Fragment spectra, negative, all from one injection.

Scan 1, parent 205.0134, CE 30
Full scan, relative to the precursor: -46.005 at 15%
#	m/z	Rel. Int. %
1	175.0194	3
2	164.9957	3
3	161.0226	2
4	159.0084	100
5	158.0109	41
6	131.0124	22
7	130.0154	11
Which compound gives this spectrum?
Tentative composition C10H5O5-. This ion alone may not settle the call. Eluted at 10.4 min.

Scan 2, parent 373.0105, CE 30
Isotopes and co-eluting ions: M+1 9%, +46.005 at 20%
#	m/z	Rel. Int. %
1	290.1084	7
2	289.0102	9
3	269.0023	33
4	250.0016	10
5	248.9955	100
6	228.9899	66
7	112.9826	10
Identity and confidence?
Likely metal adduct ion. Eluted at 10.4 min.

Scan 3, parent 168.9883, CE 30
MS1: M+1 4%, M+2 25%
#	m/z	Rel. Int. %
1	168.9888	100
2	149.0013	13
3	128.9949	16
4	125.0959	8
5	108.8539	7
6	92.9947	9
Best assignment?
Likely inorganic or metal-containing ion. A better scan would help confirm this. Eluted at 10.4 min.

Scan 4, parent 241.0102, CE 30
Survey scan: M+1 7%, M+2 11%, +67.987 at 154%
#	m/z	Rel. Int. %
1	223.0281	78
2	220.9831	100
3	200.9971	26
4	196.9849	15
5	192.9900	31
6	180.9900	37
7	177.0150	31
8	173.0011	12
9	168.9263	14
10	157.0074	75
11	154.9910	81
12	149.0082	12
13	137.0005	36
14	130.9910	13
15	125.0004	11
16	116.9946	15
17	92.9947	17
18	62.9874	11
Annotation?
Tentative composition C6H4F7O2-. Eluted at 10.4 min.

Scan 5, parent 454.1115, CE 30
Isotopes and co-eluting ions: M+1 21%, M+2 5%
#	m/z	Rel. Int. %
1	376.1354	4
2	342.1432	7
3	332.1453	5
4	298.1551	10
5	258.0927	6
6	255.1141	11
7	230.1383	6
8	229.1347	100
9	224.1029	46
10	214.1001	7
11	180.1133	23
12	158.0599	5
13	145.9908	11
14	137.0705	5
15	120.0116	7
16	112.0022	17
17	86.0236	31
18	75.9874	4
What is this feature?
Tentative composition C19H24N3O6S2-. Eluted at 10.4 min.
Peak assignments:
86.0236 C3H4NO2-
112.0022 C4H2NO3-
120.0116 C3H6NO2S-
137.0705 C7H9N2O-
145.9908 C4H4NO3S-
158.0599 C10H8NO-
180.1133 C9H14N3O-
214.1001 C9H16N3OS-
224.1029 C10H14N3O3-
255.1141 C12H19N2O2S-
298.1551 C17H20N3O2-
342.1432 C18H20N3O4-

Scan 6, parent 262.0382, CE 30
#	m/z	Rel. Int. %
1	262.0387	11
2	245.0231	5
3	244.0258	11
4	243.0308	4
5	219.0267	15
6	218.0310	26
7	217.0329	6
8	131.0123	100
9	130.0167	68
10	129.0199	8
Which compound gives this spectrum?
Likely metal adduct ion. Eluted at 10.5 min.

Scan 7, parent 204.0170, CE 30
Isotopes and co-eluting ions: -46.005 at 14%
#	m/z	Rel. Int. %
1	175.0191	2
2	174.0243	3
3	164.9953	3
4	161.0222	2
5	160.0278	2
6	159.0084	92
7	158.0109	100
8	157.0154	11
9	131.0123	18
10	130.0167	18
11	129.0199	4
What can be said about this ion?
Mass differences fit CH2O2 to 158.0109, C2H2O3 to 130.0167. Eluted at 10.5 min.

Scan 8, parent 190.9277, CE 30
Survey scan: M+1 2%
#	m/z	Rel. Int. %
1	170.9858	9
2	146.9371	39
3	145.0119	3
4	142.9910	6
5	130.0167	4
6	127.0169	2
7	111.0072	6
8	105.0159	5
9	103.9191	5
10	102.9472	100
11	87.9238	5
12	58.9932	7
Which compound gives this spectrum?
Likely inorganic or metal-containing ion. Eluted at 10.5 min.

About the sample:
Organism or sample type: Homo sapiens
Acquired on: Agilent 6545 QTOF
Sample: genotype: control (empty vector); extract: 80% methanol; material: breast cancer cells; strain: MDA-MB-231; chromatography: Reversed phase; Agilent InfityLab Poroshell 120 SB-C18 (100 x 2.1mm, 2.7um)
Study: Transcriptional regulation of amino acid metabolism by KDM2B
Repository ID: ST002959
